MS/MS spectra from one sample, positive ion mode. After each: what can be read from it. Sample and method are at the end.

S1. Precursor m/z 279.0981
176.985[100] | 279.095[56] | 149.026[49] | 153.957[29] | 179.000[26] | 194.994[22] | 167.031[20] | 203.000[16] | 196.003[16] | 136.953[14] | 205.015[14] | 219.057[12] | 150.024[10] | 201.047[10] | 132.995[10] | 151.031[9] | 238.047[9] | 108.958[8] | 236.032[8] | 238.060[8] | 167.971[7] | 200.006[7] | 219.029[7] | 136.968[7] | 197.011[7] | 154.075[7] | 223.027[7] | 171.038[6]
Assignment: Likely metal adduct ion. Elutes at 0.3 min.

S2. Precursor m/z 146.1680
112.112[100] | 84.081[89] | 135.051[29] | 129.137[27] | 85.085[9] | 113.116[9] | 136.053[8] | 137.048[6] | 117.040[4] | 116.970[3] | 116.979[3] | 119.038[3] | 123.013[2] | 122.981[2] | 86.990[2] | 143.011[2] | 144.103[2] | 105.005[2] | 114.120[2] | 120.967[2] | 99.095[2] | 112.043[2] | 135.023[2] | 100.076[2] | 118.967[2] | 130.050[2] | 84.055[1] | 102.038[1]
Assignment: Ion C7H20N3+, likely [M+H]+ of C7H19N3; structure open. Some main peaks are unassigned, so the spectrum may be mixed. Elutes at 0.5 min.

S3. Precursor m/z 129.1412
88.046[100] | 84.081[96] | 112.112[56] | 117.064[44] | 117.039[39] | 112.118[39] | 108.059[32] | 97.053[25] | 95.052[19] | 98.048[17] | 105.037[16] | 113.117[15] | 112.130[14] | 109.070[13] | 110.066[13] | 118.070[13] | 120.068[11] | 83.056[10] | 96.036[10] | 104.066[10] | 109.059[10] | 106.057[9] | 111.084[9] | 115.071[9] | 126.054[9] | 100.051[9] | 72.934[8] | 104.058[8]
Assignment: Best ion formula, uncertain: C7H17N2+. This scan alone may not settle the call. Some main peaks are unassigned, so the spectrum may be mixed. Elutes at 0.6 min.

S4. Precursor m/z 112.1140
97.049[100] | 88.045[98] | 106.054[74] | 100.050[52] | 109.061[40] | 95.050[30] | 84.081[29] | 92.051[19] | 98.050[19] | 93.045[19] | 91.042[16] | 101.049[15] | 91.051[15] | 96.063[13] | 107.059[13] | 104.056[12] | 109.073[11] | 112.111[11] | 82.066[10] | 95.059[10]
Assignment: Best ion formula, uncertain: C7H14N+. This scan alone may not settle the call. Some main peaks are unassigned, so the spectrum may be mixed. Elutes at 0.6 min.

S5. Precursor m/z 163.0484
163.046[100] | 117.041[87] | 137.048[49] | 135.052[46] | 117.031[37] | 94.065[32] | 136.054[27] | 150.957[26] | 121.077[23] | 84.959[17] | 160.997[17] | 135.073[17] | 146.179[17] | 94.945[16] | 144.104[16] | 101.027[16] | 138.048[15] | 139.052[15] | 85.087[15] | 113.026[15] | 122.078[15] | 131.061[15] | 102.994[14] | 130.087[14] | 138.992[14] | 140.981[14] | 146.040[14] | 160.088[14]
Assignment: Losses from the precursor: CO to 135.052, CH2O2 to 117.041. Elutes at 0.6 min.

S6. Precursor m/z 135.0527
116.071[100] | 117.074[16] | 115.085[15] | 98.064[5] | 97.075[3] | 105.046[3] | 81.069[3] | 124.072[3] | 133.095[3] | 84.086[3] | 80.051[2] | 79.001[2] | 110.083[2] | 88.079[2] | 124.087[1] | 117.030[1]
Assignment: No annotation. Elutes at 0.6 min.

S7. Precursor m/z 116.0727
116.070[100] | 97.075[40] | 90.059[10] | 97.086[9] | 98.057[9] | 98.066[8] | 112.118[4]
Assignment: Best ion formula, uncertain: C5H10NO2+. This scan alone may not settle the call. Elutes at 0.6 min.

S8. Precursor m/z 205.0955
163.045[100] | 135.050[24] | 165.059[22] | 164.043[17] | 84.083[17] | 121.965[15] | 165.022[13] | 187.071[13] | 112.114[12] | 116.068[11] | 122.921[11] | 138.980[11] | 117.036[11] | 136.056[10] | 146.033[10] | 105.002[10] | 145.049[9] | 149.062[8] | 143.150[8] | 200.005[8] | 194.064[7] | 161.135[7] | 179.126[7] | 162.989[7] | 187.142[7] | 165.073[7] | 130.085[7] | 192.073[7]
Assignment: Small ions: 112.114 C7H14N+, 84.083 C5H10N+. Commonly read as 84.083 (lysine or pipecolate immonium), though other structures fit. Elutes at 0.6 min.

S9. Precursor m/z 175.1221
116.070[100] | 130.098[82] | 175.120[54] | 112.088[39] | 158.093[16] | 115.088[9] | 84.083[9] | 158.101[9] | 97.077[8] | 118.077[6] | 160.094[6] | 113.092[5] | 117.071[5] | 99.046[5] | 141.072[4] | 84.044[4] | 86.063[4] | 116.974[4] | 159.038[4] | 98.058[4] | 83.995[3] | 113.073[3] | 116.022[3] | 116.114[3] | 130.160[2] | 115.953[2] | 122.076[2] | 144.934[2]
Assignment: [M+H]+ of C6H14N4O2, probably Arginine, NC(N)=NCCCC(N)C(=O)O. Likely class: Carboxylic acids and derivatives. Elutes at 0.7 min.
Annotated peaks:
  84.044 = C4H6NO+
  97.077 = C5H9N2+
  112.088 = C5H10N3+
  115.088 = C5H11N2O+
  116.070 = C5H10NO2+ (piece *CCCC(N)C(=O)O)
  130.098 = C5H12N3O+
  158.093 = C6H12N3O2+
  175.120 = precursor
Candidates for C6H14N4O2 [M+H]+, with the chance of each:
  88% Arginine, NC(N)=NCCCC(N)C(=O)O
  12% other

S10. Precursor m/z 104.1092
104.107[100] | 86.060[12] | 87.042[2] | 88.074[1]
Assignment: Best ion formula, uncertain: C5H14NO+. This scan alone may not settle the call. Elutes at 0.7 min.

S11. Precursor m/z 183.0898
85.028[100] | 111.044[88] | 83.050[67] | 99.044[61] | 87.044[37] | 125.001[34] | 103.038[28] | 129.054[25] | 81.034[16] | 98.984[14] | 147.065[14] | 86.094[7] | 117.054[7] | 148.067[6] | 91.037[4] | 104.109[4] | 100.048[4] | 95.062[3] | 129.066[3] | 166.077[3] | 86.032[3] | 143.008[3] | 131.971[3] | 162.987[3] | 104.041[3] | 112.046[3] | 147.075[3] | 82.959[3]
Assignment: Best ion formula, uncertain: C6H15O6+. This scan alone may not settle the call. Elutes at 0.7 min.
Annotated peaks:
  81.034 = C5H5O+
  83.050 = C5H7O+
  85.028 = C4H5O2+
  87.044 = C4H7O2+
  99.044 = C5H7O2+
  103.038 = C4H7O3+
  111.044 = C6H7O2+
  117.054 = C5H9O3+
  129.054 = C6H9O3+
  147.065 = C6H11O4+

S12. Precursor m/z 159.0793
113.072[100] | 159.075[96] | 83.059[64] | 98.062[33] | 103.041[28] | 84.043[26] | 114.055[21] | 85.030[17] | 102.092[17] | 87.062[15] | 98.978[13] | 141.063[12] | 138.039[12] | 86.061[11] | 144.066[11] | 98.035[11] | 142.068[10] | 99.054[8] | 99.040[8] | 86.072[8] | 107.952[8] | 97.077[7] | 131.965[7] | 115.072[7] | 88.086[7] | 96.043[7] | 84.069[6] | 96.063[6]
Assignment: Best ion formula, uncertain: C6H11N2O3+. Likely class: Carboxylic acids and derivatives. Elutes at 0.8 min.
Annotated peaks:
  83.059 = C4H7N2+
  84.043 = C4H6NO+
  85.030 = C4H5O2+
  86.061 = C4H8NO+
  96.043 = C5H6NO+
  97.077 = C5H9N2+
  98.062 = C5H8NO+
  99.054 = C4H7N2O+
  103.041 = C4H7O3+
  113.072 = C5H9N2O+
  114.055 = C5H8NO2+
  159.075 = precursor

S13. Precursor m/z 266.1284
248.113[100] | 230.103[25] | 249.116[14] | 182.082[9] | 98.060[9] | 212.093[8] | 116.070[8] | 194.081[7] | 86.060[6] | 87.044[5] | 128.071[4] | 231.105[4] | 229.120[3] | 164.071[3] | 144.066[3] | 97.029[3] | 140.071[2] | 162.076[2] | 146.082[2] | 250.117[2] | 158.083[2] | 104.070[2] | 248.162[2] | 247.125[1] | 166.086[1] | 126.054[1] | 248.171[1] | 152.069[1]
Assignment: Ion C10H20NO7+, likely [M+H]+ of C10H19NO7; structure open. Elutes at 0.8 min.
Annotated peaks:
  86.060 = C4H8NO+
  87.044 = C4H7O2+
  98.060 = C5H8NO+
  116.070 = C5H10NO2+
  182.082 = C9H12NO3+
  194.081 = C10H12NO3+
  212.093 = C10H14NO4+
  230.103 = C10H16NO5+
  248.113 = C10H18NO6+

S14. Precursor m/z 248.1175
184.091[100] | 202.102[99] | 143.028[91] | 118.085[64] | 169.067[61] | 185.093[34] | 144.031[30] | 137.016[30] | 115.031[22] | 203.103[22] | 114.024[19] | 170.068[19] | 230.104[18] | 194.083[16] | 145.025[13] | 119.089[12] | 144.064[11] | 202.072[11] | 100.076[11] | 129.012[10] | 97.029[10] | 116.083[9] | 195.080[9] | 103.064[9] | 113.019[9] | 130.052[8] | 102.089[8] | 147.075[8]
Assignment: Best ion formula, uncertain: C10H18NO6+. This ion alone may not settle the call. Some main peaks are unassigned, so the spectrum may be mixed. Elutes at 0.8 min.

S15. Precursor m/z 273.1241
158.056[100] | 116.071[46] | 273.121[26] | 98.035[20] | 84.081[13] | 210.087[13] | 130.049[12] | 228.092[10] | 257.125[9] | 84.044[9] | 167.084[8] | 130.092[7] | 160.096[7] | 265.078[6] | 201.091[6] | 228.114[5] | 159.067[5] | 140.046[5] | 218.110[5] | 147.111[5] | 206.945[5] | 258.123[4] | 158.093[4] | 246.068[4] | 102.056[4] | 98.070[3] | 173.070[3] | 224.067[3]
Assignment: Ion C10H17N4O5+, likely [M+H]+ of C10H16N4O5; structure open. This scan alone may not settle the call. Elutes at 0.8 min.
Annotated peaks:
  84.044 = C4H6NO+
  84.081 = C5H10N+
  98.035 = C3H4N3O+
  116.071 = C5H10NO2+
  140.046 = C5H6N3O2+
  147.111 = C6H15N2O2+
  158.056 = C5H8N3O3+
  158.093 = C6H12N3O2+
  160.096 = C7H14NO3+
  210.087 = C9H12N3O3+
  273.121 = precursor
Candidates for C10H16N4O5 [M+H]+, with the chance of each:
  15% NC(CCCN=C1NC(=O)C(CC(=O)O)N1)C(=O)O (in silico)
  85% other
